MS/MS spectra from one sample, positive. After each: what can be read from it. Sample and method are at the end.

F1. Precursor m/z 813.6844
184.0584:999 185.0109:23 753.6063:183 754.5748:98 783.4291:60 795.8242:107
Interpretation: Best ion formula, uncertain: C47H94N2O6P+. A better scan would help confirm this. Much of the strong signal is not assigned to this ion. Eluted at 1370 s.

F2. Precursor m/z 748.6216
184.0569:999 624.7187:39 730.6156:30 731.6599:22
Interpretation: Best ion formula, uncertain: C42H87NO7P+. A better scan would help confirm this. Eluted at 1381 s.

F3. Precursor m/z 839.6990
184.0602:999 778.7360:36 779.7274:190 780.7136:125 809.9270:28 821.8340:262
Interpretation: Ion formula C49H96N2O6P+; adduct and structure open. A better scan would help confirm this. Eluted at 1403 s.

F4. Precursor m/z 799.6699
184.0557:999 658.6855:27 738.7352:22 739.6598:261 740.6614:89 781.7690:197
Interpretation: Best ion formula, uncertain: C46H92N2O6P+. A better scan would help confirm this. Much of the strong signal is not assigned to this ion. Eluted at 1390 s.

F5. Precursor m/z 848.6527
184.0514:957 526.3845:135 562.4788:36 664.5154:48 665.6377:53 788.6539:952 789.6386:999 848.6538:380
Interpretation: Likely the lipid PC O-42:6 (C50H90NO7P, [M+H]+). A better scan would help confirm this. Eluted at 1372 s.
Peak formulas, by exact mass: 848.6538 C50H91NO7P+ precursor | 789.6386 C48H88NO5P+•

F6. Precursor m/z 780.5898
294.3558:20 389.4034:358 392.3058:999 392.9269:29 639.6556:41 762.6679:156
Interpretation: Best ion formula, uncertain: C45H83NO7P+. Eluted at 1369 s.

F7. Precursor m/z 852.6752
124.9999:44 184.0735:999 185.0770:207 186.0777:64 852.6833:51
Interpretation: Likely the lipid PC O-42:5 (C50H92NO7P, [M+H]+). The selected precursor is its M+2 isotope peak. Eluted at 1379 s.

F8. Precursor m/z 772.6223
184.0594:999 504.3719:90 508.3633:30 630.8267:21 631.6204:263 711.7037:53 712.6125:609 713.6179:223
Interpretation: Best ion formula, uncertain: C44H87NO7P+. A better scan would help confirm this. Eluted at 1372 s.

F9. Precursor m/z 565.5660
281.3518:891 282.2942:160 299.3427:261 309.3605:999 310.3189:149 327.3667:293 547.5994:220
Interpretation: Ion formula C36H73N2O2+; adduct and structure open. A better scan would help confirm this. Much of the strong signal is not assigned to this ion. Eluted at 1376 s.

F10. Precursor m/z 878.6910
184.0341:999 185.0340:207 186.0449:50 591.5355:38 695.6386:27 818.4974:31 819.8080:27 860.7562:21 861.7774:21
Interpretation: Best ion formula, uncertain: C52H95NO7P+. The selected precursor is its M+2 isotope peak. Eluted at 1390 s.

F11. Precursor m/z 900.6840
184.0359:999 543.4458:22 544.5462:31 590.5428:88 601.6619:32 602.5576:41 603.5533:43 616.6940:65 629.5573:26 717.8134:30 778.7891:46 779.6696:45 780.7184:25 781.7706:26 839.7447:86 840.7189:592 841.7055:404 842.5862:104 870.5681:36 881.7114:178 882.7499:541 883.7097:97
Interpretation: Best ion formula, uncertain: C54H95NO7P+. A better scan would help confirm this. Eluted at 1375 s.

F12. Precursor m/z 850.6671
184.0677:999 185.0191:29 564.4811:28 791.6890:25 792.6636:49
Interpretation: Best ion formula, uncertain: C50H93NO7P+. Much of the strong signal is not assigned to this ion. Eluted at 1377 s.

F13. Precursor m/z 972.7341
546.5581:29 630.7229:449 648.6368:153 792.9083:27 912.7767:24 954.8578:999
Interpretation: Best ion formula, uncertain: C54H102NO13+. A better scan would help confirm this. Much of the strong signal is not assigned to this ion. Eluted at 1385 s.

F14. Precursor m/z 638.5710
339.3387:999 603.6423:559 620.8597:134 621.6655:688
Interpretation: Best ion formula, uncertain: C39H76NO5+. A better scan would help confirm this. Much of the strong signal is not assigned to this ion. Eluted at 1406 s.

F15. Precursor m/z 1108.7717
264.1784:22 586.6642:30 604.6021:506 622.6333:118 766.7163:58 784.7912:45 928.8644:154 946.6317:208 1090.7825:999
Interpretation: C58H110NO18+; most likely C58H109NO18 as [M+H]+. No structure assigned. Much of the strong signal is not assigned to this ion. Eluted at 1372 s.

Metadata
Organism or sample type: Homo sapiens
Acquired on: LTQ Velos ETD
Method: LC-MS/MS lipidomics positive mode
Clinical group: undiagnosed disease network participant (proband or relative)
Material: blood plasma
Study: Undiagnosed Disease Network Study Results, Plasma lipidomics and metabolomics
